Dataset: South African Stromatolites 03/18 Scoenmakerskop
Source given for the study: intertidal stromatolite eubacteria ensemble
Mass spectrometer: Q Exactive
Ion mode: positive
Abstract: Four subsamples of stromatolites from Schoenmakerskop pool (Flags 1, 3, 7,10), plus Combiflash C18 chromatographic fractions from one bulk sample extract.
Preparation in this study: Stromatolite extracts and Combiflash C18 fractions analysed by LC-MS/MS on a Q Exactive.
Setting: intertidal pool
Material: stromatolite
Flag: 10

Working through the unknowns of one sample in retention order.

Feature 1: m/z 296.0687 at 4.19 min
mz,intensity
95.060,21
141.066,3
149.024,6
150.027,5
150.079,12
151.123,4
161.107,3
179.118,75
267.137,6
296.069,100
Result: Ion formula C18H11NNaO2+; adduct and structure open. Another ion of the same compound would help confirm this.

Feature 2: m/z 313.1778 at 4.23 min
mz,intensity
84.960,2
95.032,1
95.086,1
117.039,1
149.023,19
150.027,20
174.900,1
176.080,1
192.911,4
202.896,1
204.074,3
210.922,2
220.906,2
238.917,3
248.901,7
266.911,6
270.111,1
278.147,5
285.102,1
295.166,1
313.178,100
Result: Tentative composition C18H26NaO3+.

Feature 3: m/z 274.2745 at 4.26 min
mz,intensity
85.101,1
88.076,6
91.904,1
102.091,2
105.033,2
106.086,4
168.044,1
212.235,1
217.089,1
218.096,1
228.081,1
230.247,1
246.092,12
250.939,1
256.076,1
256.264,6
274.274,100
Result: Ion formula C16H36NO2+; adduct and structure open.
Peak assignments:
- 274.274 = C16H36NO2+ precursor
- 256.264 = C16H34NO+ (H2O lost)
- 230.247 = C14H32NO+ (C2H4O lost)
- 106.086 = C4H12NO2+
- 102.091 = C5H12NO+
- 88.076 = C4H10NO+
- 85.101 = C6H13+

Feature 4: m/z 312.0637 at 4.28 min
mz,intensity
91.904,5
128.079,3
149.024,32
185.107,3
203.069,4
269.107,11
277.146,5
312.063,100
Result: C18H11NNaO3+; most likely C18H11NO3 as [M+Na]+. No structure assigned. Another ion of the same compound would help confirm this.
Peak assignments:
- 312.063 = C18H11NNaO3+ precursor
- 149.024 = C8H5O3+

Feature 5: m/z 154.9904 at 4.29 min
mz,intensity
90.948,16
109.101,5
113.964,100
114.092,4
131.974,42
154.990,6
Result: Reads as iron adduct ion (FeC4H7N2O+).

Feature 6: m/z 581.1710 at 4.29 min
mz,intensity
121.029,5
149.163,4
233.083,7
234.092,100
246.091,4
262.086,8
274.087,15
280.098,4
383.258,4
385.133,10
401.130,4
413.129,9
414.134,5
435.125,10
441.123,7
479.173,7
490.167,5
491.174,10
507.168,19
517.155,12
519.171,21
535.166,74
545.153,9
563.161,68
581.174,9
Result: C36H25N2O6+; most likely C36H24N2O6 as [M+H]+. No structure assigned.
Peak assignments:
- 581.174 = C36H25N2O6+ precursor
- 563.161 = C36H23N2O5+ (H2O lost)
- 535.166 = C35H23N2O4+ (CH2O2 lost)
- 519.171 = C35H23N2O3+ (CH2O3 lost)
- 517.155 = C35H21N2O3+ (CH2O2 + H2O lost)
- 441.123 = C29H17N2O3+
- 435.125 = C28H19O5+
- 413.129 = C28H17N2O2+
- 401.130 = C27H17N2O2+
- 385.133 = C27H17N2O+
- 280.098 = C17H14NO3+
- 274.087 = C18H12NO2+
- 262.086 = C17H12NO2+
- 246.091 = C17H12NO+
- 234.092 = C16H12NO+
- 121.029 = C7H5O2+

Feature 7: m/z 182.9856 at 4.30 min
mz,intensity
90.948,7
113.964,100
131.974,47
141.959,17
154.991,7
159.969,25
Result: Likely inorganic or metal-containing ion.

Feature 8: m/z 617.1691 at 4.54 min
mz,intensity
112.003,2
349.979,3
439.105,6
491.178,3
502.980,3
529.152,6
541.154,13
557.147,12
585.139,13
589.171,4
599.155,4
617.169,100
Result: C37H26N2NaO6+; most likely C37H26N2O6 as [M+Na]+. No structure assigned. Another ion of the same compound would help confirm this.
Peak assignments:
- 617.169 = C37H26N2NaO6+ precursor
- 557.147 = C35H22N2NaO4+ (C2H4O2 lost)
- 529.152 = C34H22N2NaO3+ (C3H4O3 lost)
- 491.178 = C34H23N2O2+
- 439.105 = C27H16N2NaO3+
- 112.003 = C4H2NO3+

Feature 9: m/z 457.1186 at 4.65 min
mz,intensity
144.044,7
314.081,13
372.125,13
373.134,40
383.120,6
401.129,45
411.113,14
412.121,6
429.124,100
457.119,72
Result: C29H17N2O4+; most likely C29H16N2O4 as [M+H]+. No structure assigned.
Peak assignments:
- 457.119 = C29H17N2O4+ precursor
- 429.124 = C28H17N2O3+ (CO lost)
- 411.113 = C28H15N2O2+ (CH2O2 lost)
- 401.129 = C27H17N2O2+ (C2O2 lost)
- 383.120 = C27H15N2O+ (C2H2O3 lost)
- 373.134 = C26H17N2O+ (C3O3 lost)
- 372.125 = C26H16N2O+•
- 314.081 = C20H12NO3+
- 144.044 = C9H6NO+

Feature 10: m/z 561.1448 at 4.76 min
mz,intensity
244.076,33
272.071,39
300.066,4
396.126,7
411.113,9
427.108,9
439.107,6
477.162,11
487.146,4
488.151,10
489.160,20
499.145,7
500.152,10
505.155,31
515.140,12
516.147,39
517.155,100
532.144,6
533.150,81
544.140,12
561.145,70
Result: Tentative composition C36H21N2O5+. Another ion of the same compound would help confirm this.
Peak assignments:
- 561.145 = C36H21N2O5+ precursor
- 544.140 = C36H20N2O4+•
- 533.150 = C35H21N2O4+ (CO lost)
- 517.155 = C35H21N2O3+ (CO2 lost)
- 516.147 = C35H20N2O3+•
- 515.140 = C35H19N2O3+ (CH2O2 lost)
- 505.155 = C34H21N2O3+ (C2O2 lost)
- 499.145 = C35H19N2O2+ (CH2O3 lost)
- 489.160 = C34H21N2O2+ (C2O3 lost)
- 488.151 = C34H20N2O2+•
- 487.146 = C34H19N2O2+ (C2H2O3 lost)
- 477.162 = C33H21N2O2+ (C3O3 lost)
- 439.107 = C29H15N2O3+
- 427.108 = C28H15N2O3+
- 411.113 = C28H15N2O2+
- 300.066 = C19H10NO3+
- 272.071 = C18H10NO2+
- 244.076 = C17H10NO+

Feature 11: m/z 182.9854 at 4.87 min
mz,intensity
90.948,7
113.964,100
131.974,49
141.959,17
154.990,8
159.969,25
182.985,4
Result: Likely inorganic or metal-containing ion.

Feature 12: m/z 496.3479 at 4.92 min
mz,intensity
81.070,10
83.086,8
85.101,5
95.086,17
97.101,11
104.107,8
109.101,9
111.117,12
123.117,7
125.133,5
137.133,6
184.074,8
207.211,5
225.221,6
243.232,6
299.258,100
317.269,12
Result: Likely the lipid MGMG 15:0 (C24H46O9, [M+NH4]+). This scan alone may not settle the call.
Peak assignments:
- 317.269 = C18H37O4+
- 299.258 = C18H35O3+
- 243.232 = C15H31O2+
- 225.221 = C15H29O+
- 207.211 = C15H27+
- 137.133 = C10H17+
- 125.133 = C9H17+
- 123.117 = C9H15+
- 111.117 = C8H15+
- 109.101 = C8H13+
- 97.101 = C7H13+
- 95.086 = C7H11+
- 85.101 = C6H13+
- 83.086 = C6H11+
- 81.070 = C6H9+

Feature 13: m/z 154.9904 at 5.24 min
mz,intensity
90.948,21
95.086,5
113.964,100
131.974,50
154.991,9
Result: Reads as iron adduct ion (FeC4H7N2O+).

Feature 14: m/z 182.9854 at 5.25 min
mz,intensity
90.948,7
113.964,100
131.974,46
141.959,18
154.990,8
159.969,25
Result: Likely inorganic or metal-containing ion.

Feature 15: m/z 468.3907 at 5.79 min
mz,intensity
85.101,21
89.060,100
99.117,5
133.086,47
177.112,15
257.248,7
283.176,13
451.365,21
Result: C24H54NO7+; most likely C24H50O7 as [M+NH4]+. No structure assigned.
Peak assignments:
- 451.365 = C24H51O7+ (NH3 lost)
- 283.176 = C12H27O7+
- 257.248 = C16H33O2+
- 99.117 = C7H15+
- 85.101 = C6H13+
Chance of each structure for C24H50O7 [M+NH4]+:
- Hexaethylene glycol monododecyl ether, CCCCCCCCCCCCOCCOCCOCCOCCOCCOCCO, p=0.38
- CCCCCCCCCCC(C)OCCOCCOCCOCCOCCOCCO (in silico), p=0.05
- other, p=0.57

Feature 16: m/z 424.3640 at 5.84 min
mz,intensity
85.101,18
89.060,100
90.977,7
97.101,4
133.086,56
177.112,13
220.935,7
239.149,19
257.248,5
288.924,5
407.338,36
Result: Likely Laureth-5, CCCCCCCCCCCCOCCOCCOCCOCCOCCO or a close isomer (C22H46O6, [M+NH4]+).
Peak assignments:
- 407.338 = C22H47O6+ (NH3 lost)
- 239.149 = C10H23O6+
- 97.101 = C7H13+
- 85.101 = C6H13+
Chance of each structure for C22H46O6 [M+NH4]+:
- Laureth-5, CCCCCCCCCCCCOCCOCCOCCOCCOCCO, p=0.73
- other, p=0.27

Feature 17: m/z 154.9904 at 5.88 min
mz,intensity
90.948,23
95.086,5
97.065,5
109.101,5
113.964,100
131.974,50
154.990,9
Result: Reads as iron adduct ion (FeC4H7N2O+).

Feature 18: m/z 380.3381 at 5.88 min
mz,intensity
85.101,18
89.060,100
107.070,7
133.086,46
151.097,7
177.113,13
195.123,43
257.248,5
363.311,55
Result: Likely 3,6,9,12-Tetraoxatetracosan-1-ol, CCCCCCCCCCCCOCCOCCOCCOCCO or a close isomer (C20H42O5, [M+NH4]+).
Peak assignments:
- 363.311 = C20H43O5+ (NH3 lost)
- 195.123 = C8H19O5+
- 151.097 = C6H15O4+
- 107.070 = C4H11O3+
- 85.101 = C6H13+
Chance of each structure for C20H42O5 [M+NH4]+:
- 3,6,9,12-Tetraoxatetracosan-1-ol, CCCCCCCCCCCCOCCOCCOCCOCCO, p=0.74
- 2-[2-[2-[2-(3-methylundecoxy)ethoxy]ethoxy]ethoxy]ethanol, CCCCCCCCC(C)CCOCCOCCOCCOCCO, p=0.06
- other, p=0.20

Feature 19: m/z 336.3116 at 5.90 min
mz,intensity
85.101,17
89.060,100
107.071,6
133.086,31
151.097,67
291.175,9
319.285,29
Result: Tentatively Triethylene Glycol Monododecyl Ether, CCCCCCCCCCCCOCCOCCOCCO or a related isomer (C18H38O4, [M+NH4]+).
Peak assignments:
- 319.285 = C18H39O4+ (NH3 lost)
- 151.097 = C6H15O4+
- 107.071 = C4H11O3+
- 85.101 = C6H13+
Chance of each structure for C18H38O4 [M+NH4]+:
- Triethylene Glycol Monododecyl Ether, CCCCCCCCCCCCOCCOCCOCCO, p=0.63
- 2-[2-[2-(10-methylundecoxy)ethoxy]ethoxy]ethanol, CC(C)CCCCCCCCCOCCOCCOCCO, p=0.06
- 2-[2-[2-(3-methylundecoxy)ethoxy]ethoxy]ethanol, CCCCCCCCC(C)CCOCCOCCOCCO, p=0.05
- 2-[2-[2-(9-methylundecoxy)ethoxy]ethoxy]ethanol, CCC(C)CCCCCCCCOCCOCCOCCO, p=0.04
- 2-[2-[2-(5-methylundecoxy)ethoxy]ethoxy]ethanol, CCCCCCC(C)CCCCOCCOCCOCCO, p=0.03
- other, p=0.19
